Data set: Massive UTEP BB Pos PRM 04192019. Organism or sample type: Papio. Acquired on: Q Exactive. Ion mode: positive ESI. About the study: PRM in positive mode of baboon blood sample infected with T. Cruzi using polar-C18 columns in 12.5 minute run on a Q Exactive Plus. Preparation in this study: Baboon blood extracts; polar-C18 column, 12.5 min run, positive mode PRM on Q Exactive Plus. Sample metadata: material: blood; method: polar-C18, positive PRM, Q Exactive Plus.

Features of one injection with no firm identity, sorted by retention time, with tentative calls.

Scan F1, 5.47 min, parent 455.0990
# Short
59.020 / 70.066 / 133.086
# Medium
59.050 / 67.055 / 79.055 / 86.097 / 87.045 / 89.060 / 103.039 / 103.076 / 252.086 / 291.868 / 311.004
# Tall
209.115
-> Fragments with one fitting formula: 103.039 C4H7O3+, 89.060 C4H9O2+, 87.045 C4H7O2+, 86.097 C5H12N+, 79.055 C6H7+, 67.055 C5H7+, 59.050 C3H7O+. Possible markers: 89.060 (polyethylene glycol unit). No formula scored well. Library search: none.

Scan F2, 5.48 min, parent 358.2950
# Tall
55.055 [C4H7+] / 67.055 [C5H7+] / 81.070 [C6H9+] / 91.055 [C7H7+] / 93.070 [C7H9+] / 95.086 [C7H11+] / 96.089 / 105.070 [C8H9+] / 107.086 [C8H11+] / 109.102 [C8H13+] / 119.086 [C9H11+] / 121.102 [C9H13+] / 133.101 [C10H13+] / 134.105 / 135.117 [C10H15+] / 147.117 [C11H15+] / 202.167 / 216.183
-> Tentative composition C20H40NO4+. A better scan would help confirm this. Confidence 0.74.

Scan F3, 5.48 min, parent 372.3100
# Medium
79.055 [C6H7+] / 81.070 [C6H9+] / 91.055 [C7H7+] / 93.070 [C7H9+] / 95.050 [C6H7O+] / 107.086 [C8H11+] / 121.101 [C9H13+] / 135.117 [C10H15+] / 145.101 [C11H13+] / 191.107 [C12H15O2+] / 227.128
# Tall
67.055 [C5H7+] / 86.097 [C5H12N+] / 107.050 [C7H7O+] / 132.102 [C6H14NO2+] / 163.112 [C11H15O+] / 173.096 [C12H13O+] / 354.227
-> Tentative composition C21H42NO4+. A better scan would help confirm this. Confidence 0.83.

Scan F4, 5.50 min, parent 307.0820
# Medium
55.055 [C4H7+] / 57.071 [C4H9+] / 69.071 [C5H9+] / 275.200
# Tall
67.055 [C5H7+] / 79.055 [C6H7+] / 81.071 [C6H9+] / 91.055 [C7H7+] / 93.071 [C7H9+] / 95.086 [C7H11+] / 105.071 [C8H9+] / 119.086 [C9H11+] / 131.086 [C10H11+] / 133.101 / 145.101 [C11H13+] / 261.185 / 271.170 / 289.180
-> Tentative composition C15H15O7+. The call may need more than this one scan. Confidence 0.54.

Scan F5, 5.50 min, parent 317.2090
# Tall
55.055 [C4H7+] / 56.966 / 67.055 [C5H7+] / 81.070 [C6H9+] / 91.055 [C7H7+] / 93.070 [C7H9+] / 95.049 [C6H7O+] / 95.086 [C7H11+] / 105.070 [C8H9+] / 117.070 [C9H9+] / 119.086 [C9H11+] / 131.086 [C10H11+] / 152.069 / 183.117 [C14H15+] / 267.136 / 285.149 / 299.200 [C20H27O2+] / 317.209 [C20H29O3+ (precursor)]
-> Ion C20H29O3+, likely [M+H]+ of C20H28O3; structure open. Confidence 0.79.

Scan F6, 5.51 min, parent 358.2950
# Tall
67.055 [C5H7+] / 81.070 [C6H9+] / 93.070 [C7H9+] / 95.086 [C7H11+] / 96.089 / 105.070 [C8H9+] / 107.086 [C8H11+] / 109.102 [C8H13+] / 119.086 [C9H11+] / 121.101 [C9H13+] / 133.101 [C10H13+] / 135.117 [C10H15+] / 147.117 [C11H15+] / 148.120 / 161.133 [C12H17+] / 162.136 / 202.167 / 216.183
-> Tentative composition C20H40NO4+. A better scan would help confirm this. Confidence 0.75.

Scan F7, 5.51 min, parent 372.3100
# Medium
67.055 [C5H7+] / 79.055 [C6H7+] / 81.070 [C6H9+] / 91.055 [C7H7+] / 93.070 [C7H9+] / 97.065 [C6H9O+] / 105.070 [C8H9+] / 107.086 [C8H11+] / 121.101 [C9H13+] / 135.117 [C10H15+] / 145.101 [C11H13+] / 163.112 [C11H15O+] / 173.096 [C12H13O+] / 191.107 [C12H15O2+]
# Tall
86.097 [C5H12N+] / 107.050 [C7H7O+] / 132.102 [C6H14NO2+] / 354.228
-> Tentative composition C21H42NO4+. A better scan would help confirm this. Confidence 0.83.

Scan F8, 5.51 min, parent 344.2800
# Medium
83.086 [C6H11+]
# Tall
67.055 [C5H7+] / 69.071 [C5H9+] / 79.055 [C6H7+] / 81.070 [C6H9+] / 85.029 [C4H5O2+] / 91.055 [C7H7+] / 93.070 [C7H9+] / 95.086 [C7H11+] / 98.976 / 105.070 [C8H9+] / 107.086 [C8H11+] / 123.081 [C8H11O+] / 241.235 / 286.132 / 291.195 / 295.138 / 304.142
-> The ion is C19H38NO4+. Confidence 0.99.

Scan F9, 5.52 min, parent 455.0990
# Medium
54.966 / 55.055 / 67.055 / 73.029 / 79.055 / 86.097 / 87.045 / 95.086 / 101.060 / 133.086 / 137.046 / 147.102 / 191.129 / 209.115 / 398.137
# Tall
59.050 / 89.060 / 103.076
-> Fragments with one fitting formula: 95.086 C7H11+, 89.060 C4H9O2+, 87.045 C4H7O2+, 86.097 C5H12N+, 79.055 C6H7+, 73.029 C3H5O2+, 67.055 C5H7+, 59.050 C3H7O+, 55.055 C4H7+. Possible markers: 89.060 (polyethylene glycol unit). No formula scored well. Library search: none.

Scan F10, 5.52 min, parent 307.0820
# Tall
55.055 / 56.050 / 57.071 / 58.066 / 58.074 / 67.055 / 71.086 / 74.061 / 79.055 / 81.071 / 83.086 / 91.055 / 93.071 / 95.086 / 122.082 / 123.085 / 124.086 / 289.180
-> Fragments with one fitting formula: 122.082 C4H12NO3+, 95.086 C7H11+, 93.071 C7H9+, 91.055 C7H7+, 83.086 C6H11+, 81.071 C6H9+, 79.055 C6H7+, 74.061 C3H8NO+, 71.086 C5H11+, 67.055 C5H7+, 58.066 C3H8N+, 57.071 C4H9+, 56.050 C3H6N+, 55.055 C4H7+. Possible markers: 91.055 (benzyl or tropylium). No formula scored well. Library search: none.

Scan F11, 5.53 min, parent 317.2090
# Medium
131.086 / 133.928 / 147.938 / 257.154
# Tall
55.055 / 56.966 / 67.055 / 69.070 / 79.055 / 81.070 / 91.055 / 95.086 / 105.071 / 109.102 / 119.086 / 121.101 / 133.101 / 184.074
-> Fragments with one fitting formula: 133.101 C10H13+, 131.086 C10H11+, 121.101 C9H13+, 119.086 C9H11+, 109.102 C8H13+, 105.071 C8H9+, 95.086 C7H11+, 91.055 C7H7+, 81.070 C6H9+, 79.055 C6H7+, 69.070 C5H9+, 67.055 C5H7+, 55.055 C4H7+. Possible markers: 91.055 (benzyl or tropylium). Ranked ion formulas (unconfirmed): C20H29O3+ (score 0.21, explains 83%); C18H30NaO3+ (score 0.16, explains 83%). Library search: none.

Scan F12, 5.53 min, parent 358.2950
# Tall
55.055 [C4H7+] / 67.055 [C5H7+] / 81.071 [C6H9+] / 83.086 [C6H11+] / 93.070 [C7H9+] / 95.086 [C7H11+] / 105.070 [C8H9+] / 107.086 [C8H11+] / 109.102 [C8H13+] / 119.086 [C9H11+] / 121.102 [C9H13+] / 133.101 [C10H13+] / 135.117 [C10H15+] / 147.117 [C11H15+] / 161.133 [C12H17+] / 162.136 / 202.167 / 216.183
-> Tentative composition C20H40NO4+. A better scan would help confirm this. Confidence 0.75.

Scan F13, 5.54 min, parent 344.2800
# Medium
79.055 [C6H7+] / 98.976 / 123.080 [C8H11O+] / 137.096 [C9H13O+] / 291.196
# Tall
55.055 [C4H7+] / 67.055 [C5H7+] / 69.071 [C5H9+] / 81.070 [C6H9+] / 83.086 [C6H11+] / 91.055 [C7H7+] / 93.070 [C7H9+] / 95.086 [C7H11+] / 105.070 [C8H9+] / 133.101 [C10H13+] / 241.237 / 286.133 / 304.143
-> The ion is C19H38NO4+. Confidence 0.94.

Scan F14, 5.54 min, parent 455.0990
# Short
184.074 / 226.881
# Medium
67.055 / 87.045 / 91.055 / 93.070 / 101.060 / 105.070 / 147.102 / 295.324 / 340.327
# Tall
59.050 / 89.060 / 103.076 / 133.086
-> Fragments with one fitting formula: 105.070 C8H9+, 93.070 C7H9+, 91.055 C7H7+, 89.060 C4H9O2+, 87.045 C4H7O2+, 67.055 C5H7+, 59.050 C3H7O+. Possible markers: 89.060 (polyethylene glycol unit). Ranked ion formulas (unconfirmed): C23H19O10+ (score 0.39, explains 88%); C20H23O10S+ (score 0.10, explains 88%). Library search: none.

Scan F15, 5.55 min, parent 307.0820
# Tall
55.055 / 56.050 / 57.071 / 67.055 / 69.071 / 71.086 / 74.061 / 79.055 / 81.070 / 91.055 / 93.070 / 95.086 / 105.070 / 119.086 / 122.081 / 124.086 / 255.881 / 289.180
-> Fragments with one fitting formula: 122.081 C4H12NO3+, 119.086 C9H11+, 105.070 C8H9+, 95.086 C7H11+, 93.070 C7H9+, 91.055 C7H7+, 81.070 C6H9+, 79.055 C6H7+, 74.061 C3H8NO+, 71.086 C5H11+, 69.071 C5H9+, 67.055 C5H7+, 57.071 C4H9+, 56.050 C3H6N+, 55.055 C4H7+. Possible markers: 91.055 (benzyl or tropylium). No formula scored well. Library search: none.

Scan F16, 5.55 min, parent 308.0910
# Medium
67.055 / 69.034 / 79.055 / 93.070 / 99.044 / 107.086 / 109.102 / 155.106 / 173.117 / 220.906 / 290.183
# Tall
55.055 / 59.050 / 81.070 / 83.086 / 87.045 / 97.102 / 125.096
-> Ranked ion formulas (unconfirmed): C18H14NO4+ (score 0.56, explains 87%); C10H18N3O6S+ (score 0.13, explains 94%). Under C18H14NO4+: peaks explained: 99.044 C5H7O2+, 87.045 C4H7O2+, 79.055 C6H7+, 69.034 C4H5O+, 67.055 C5H7+, 55.055 C4H7+. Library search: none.

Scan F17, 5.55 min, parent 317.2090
# Medium
79.055 [C6H7+] / 239.165 [C14H23O3+]
# Tall
55.055 [C4H7+] / 67.055 [C5H7+] / 69.071 [C5H9+] / 81.070 [C6H9+] / 83.086 [C6H11+] / 91.055 [C7H7+] / 93.070 [C7H9+] / 95.086 [C7H11+] / 97.102 [C7H13+] / 109.102 [C8H13+] / 119.086 [C9H11+] / 133.101 [C10H13+] / 175.148 [C13H19+] / 193.159 [C13H21O+] / 221.153 [C14H21O2+] / 257.175
-> Ion C20H29O3+, likely [M+H]+ of C20H28O3; structure open. A better scan would help confirm this. Confidence 0.75.

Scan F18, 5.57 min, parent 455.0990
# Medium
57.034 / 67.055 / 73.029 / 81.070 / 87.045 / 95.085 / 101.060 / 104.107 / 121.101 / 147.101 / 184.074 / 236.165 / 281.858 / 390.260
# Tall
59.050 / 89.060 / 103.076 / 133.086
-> Fragments with one fitting formula: 104.107 C5H14NO+, 89.060 C4H9O2+, 87.045 C4H7O2+, 81.070 C6H9+, 73.029 C3H5O2+, 67.055 C5H7+, 59.050 C3H7O+, 57.034 C3H5O+. Possible markers: 89.060 (polyethylene glycol unit). No formula scored well. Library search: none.

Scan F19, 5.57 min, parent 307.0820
# Tall
55.055 [C4H7+] / 56.050 / 57.071 [C4H9+] / 67.055 [C5H7+] / 69.071 [C5H9+] / 70.055 / 79.055 [C6H7+] / 81.071 [C6H9+] / 83.086 / 91.055 [C7H7+] / 93.071 [C7H9+] / 95.086 [C7H11+] / 105.070 [C8H9+] / 107.086 [C8H11+] / 119.086 [C9H11+] / 145.101 [C11H13+] / 275.201 / 289.182
-> Tentative composition C15H15O7+. The call may need more than this one scan. Confidence 0.63.

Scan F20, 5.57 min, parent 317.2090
# Medium
79.055 [C6H7+] / 97.102 [C7H13+] / 137.096 [C9H13O+]
# Tall
55.055 [C4H7+] / 67.055 [C5H7+] / 69.071 [C5H9+] / 81.071 [C6H9+] / 83.086 [C6H11+] / 91.055 [C7H7+] / 93.070 [C7H9+] / 95.086 [C7H11+] / 109.102 [C8H13+] / 119.086 [C9H11+] / 133.101 [C10H13+] / 175.148 [C13H19+] / 193.159 [C13H21O+] / 221.154 [C14H21O2+] / 257.175
-> Ion C20H29O3+, likely [M+H]+ of C20H28O3; structure open. A better scan would help confirm this. Confidence 0.75.

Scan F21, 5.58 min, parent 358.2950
# Tall
67.055 [C5H7+] / 69.071 [C5H9+] / 79.055 [C6H7+] / 81.070 [C6H9+] / 91.055 [C7H7+] / 93.070 [C7H9+] / 95.086 [C7H11+] / 96.089 / 105.070 [C8H9+] / 107.086 [C8H11+] / 109.102 [C8H13+] / 119.086 [C9H11+] / 121.101 [C9H13+] / 133.101 [C10H13+] / 135.117 [C10H15+] / 147.117 [C11H15+] / 159.117 [C12H15+] / 216.183
-> Tentative composition C20H40NO4+. A better scan would help confirm this. Confidence 0.75.

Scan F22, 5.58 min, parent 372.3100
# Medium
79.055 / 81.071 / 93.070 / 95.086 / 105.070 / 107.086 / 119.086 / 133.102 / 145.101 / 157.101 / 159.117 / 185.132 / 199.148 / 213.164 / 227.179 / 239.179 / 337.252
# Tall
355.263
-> Tentative composition C21H42NO4+. A better scan would help confirm this. Some main peaks are unassigned, so the spectrum may be mixed.

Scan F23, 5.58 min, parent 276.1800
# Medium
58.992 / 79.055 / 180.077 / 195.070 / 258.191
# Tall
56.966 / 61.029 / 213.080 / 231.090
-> Tentative composition C13H26NO5+. A better scan would help confirm this.

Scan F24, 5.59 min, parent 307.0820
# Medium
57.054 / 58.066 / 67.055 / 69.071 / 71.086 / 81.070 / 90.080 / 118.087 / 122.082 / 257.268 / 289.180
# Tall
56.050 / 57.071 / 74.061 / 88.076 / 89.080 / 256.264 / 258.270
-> Tentative composition C16H11N4O3+. The call may need more than this one scan.

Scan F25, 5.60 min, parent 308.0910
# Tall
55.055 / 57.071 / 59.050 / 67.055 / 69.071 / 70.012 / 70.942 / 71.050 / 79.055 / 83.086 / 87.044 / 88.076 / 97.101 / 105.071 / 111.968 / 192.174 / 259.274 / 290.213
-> Fragments with one fitting formula: 105.071 C8H9+, 97.101 C7H13+, 88.076 C4H10NO+, 87.044 C4H7O2+, 83.086 C6H11+, 79.055 C6H7+, 69.071 C5H9+, 67.055 C5H7+, 59.050 C3H7O+, 57.071 C4H9+, 55.055 C4H7+. No formula scored well. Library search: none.
